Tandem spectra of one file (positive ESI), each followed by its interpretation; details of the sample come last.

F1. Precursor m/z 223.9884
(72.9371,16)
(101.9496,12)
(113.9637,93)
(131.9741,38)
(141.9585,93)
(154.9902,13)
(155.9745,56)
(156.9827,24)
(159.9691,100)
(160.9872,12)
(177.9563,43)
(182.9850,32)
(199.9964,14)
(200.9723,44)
Reads as inorganic or metal-containing ion. Estimated probability 0.80. RT 6.1 min.

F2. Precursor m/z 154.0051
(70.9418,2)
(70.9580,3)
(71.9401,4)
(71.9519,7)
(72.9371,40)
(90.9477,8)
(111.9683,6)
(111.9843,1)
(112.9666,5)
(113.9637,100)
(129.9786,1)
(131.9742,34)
Reads as inorganic or metal-containing ion. Estimated probability 0.80. RT 6.1 min.

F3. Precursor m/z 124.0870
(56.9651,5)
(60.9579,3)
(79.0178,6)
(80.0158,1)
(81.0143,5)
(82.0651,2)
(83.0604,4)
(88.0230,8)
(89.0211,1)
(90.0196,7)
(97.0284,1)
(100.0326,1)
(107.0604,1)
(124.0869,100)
Ion formula probably C6H10N3+. RT 6.1 min.

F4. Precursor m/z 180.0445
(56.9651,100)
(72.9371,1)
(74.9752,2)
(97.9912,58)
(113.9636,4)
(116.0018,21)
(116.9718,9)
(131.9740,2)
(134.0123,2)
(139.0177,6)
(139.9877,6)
Likely calcium adduct ion: CaC6H10N3O+. Estimated probability 0.94. RT 6.1 min.

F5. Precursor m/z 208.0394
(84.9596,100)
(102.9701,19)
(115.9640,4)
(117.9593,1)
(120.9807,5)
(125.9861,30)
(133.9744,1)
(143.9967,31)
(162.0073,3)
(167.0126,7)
Likely calcium adduct ion: CaC7H10N3O2+. Estimated probability 0.80. RT 6.2 min.

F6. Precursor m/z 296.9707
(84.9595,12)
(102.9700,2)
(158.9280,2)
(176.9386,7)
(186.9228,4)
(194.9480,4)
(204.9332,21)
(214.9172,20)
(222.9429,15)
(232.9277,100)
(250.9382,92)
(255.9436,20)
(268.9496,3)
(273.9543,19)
Reads as inorganic or metal-containing ion. Estimated probability 0.80. RT 6.2 min.

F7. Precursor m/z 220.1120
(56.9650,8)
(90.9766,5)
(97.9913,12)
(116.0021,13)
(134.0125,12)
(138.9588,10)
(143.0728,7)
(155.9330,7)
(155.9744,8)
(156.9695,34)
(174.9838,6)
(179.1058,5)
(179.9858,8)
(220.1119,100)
C16H14N+; most likely C16H13N as [M+H]+. No structure assigned. RT 6.2 min.

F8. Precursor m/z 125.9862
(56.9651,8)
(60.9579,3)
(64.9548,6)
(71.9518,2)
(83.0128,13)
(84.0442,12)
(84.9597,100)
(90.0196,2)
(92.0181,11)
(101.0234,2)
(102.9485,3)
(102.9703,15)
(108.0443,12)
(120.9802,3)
Likely calcium adduct ion: CaC3H4NO2+. Estimated probability 0.65. RT 6.2 min.

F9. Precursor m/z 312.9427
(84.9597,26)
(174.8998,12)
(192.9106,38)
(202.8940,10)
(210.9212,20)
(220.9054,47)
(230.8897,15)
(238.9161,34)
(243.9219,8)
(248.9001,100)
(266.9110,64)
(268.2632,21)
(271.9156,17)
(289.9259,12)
Reads as inorganic or metal-containing ion. Estimated probability 0.80. RT 6.2 min.

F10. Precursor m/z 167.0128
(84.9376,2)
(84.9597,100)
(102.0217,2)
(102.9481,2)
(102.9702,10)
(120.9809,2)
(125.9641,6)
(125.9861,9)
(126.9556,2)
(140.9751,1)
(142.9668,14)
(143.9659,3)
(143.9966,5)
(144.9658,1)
Reads as inorganic or metal-containing ion. Estimated probability 0.80. RT 6.2 min.

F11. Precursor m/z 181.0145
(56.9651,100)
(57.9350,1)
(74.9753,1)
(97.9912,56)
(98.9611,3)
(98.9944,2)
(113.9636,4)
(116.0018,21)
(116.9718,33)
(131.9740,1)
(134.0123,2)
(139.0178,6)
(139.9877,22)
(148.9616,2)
Reads as inorganic or metal-containing ion. Estimated probability 0.80. RT 6.2 min.

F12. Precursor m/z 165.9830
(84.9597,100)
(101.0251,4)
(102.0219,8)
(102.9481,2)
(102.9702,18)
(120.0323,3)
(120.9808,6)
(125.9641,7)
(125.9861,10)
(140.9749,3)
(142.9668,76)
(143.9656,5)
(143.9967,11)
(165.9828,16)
Reads as inorganic or metal-containing ion. Estimated probability 0.80. RT 6.2 min.

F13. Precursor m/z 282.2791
(67.0545,8) = C5H7+
(69.0697,6) = C5H9+
(71.0856,7) = C5H11+
(81.0700,9) = C6H9+
(83.0852,6) = C6H11+
(84.9600,10)
(101.9277,6)
(113.8744,6)
(218.9481,10)
(231.8991,10)
(235.9628,8)
(252.2685,14) = C17H34N+ (loss of CH2O)
(264.2676,11) = C18H34N+ (loss of H2O)
(282.2788,100) = C18H36NO+ precursor
C18H36NO+; most likely C18H35NO as [M+H]+. No structure assigned. Estimated probability 0.82. RT 6.2 min.

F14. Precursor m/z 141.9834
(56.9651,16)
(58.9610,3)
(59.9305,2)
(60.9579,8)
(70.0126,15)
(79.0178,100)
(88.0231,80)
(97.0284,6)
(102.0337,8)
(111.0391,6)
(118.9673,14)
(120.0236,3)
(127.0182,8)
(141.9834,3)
Reads as inorganic or metal-containing ion. This scan alone may not settle the call. Estimated probability 0.78. RT 6.2 min.

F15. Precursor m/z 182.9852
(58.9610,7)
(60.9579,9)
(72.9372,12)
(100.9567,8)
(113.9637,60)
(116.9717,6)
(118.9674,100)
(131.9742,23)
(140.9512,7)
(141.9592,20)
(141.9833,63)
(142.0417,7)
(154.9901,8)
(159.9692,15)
Reads as inorganic or metal-containing ion. Estimated probability 0.80. RT 6.2 min.

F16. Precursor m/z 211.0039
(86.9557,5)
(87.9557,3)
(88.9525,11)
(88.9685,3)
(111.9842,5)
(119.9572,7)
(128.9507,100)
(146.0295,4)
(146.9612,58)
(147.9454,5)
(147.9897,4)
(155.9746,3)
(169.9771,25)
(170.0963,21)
Reads as inorganic or metal-containing ion. Estimated probability 0.80. RT 6.2 min.

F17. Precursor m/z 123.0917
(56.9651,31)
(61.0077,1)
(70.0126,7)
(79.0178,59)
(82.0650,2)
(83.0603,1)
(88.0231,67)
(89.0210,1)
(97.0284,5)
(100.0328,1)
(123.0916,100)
Ion formula probably C7H11N2+. The call may need more than this one scan. RT 6.2 min.

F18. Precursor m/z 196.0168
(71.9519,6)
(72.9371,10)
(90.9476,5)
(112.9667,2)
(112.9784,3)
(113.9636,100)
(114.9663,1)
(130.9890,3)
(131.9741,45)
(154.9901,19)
Reads as inorganic or metal-containing ion. Estimated probability 0.80. RT 6.2 min.

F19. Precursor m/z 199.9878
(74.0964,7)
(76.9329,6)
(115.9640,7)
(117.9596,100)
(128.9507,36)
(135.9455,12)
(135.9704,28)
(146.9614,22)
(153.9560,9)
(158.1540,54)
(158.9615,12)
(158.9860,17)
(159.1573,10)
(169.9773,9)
Reads as inorganic or metal-containing ion. Estimated probability 0.80. RT 6.2 min.

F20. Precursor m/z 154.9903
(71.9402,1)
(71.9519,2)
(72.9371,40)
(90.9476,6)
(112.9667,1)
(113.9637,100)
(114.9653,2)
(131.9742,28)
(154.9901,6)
Reads as inorganic or metal-containing ion. Estimated probability 0.80. RT 6.2 min.

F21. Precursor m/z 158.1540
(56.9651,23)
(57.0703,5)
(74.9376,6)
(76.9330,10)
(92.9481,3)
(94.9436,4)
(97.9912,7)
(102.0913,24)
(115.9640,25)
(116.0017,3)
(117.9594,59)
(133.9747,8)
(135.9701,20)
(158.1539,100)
Ion formula probably C9H20NO+. The call may need more than this one scan. Some main peaks are unassigned, so the spectrum may be mixed. RT 6.2 min.

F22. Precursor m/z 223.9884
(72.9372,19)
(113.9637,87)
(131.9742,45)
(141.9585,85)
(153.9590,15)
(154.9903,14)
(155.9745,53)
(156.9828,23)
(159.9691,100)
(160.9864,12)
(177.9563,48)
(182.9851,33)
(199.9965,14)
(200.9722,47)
Reads as inorganic or metal-containing ion. Estimated probability 0.80. RT 6.2 min.

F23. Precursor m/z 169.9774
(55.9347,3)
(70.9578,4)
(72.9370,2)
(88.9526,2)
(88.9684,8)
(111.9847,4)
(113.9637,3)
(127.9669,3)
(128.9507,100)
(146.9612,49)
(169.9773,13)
Reads as inorganic or metal-containing ion. Estimated probability 0.80. RT 6.2 min.

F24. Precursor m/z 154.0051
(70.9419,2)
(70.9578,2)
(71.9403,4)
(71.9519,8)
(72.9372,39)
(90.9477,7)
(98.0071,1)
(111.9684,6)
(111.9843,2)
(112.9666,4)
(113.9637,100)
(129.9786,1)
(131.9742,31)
Reads as inorganic or metal-containing ion. Estimated probability 0.80. RT 6.2 min.

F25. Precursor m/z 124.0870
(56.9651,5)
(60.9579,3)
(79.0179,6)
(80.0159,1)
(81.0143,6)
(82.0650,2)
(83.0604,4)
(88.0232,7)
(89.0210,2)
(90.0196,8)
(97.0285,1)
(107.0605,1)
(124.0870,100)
Ion formula probably C6H10N3+. RT 6.2 min.

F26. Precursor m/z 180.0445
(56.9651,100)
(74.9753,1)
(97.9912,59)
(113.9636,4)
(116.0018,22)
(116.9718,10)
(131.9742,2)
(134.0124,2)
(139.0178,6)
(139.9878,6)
Likely calcium adduct ion: CaC6H10N3O+. Estimated probability 0.94. RT 6.2 min.

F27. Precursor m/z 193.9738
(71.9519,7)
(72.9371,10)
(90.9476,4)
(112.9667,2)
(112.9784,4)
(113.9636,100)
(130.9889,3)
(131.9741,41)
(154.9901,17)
Reads as inorganic or metal-containing ion. Estimated probability 0.80. RT 6.3 min.

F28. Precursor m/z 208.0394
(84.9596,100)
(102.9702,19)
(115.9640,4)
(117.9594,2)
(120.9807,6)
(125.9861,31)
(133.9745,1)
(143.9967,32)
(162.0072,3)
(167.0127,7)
Likely calcium adduct ion: CaC7H10N3O2+. Estimated probability 0.80. RT 6.3 min.

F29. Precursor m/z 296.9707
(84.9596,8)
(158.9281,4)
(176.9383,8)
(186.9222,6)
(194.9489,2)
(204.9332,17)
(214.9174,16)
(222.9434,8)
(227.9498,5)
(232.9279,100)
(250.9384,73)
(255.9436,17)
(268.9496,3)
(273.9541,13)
Reads as inorganic or metal-containing ion. Estimated probability 0.80. RT 6.3 min.

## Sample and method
Instrument: Q Exactive
Method: LC-MS/MS, Q Exactive, DDA
Run type: blank
Project: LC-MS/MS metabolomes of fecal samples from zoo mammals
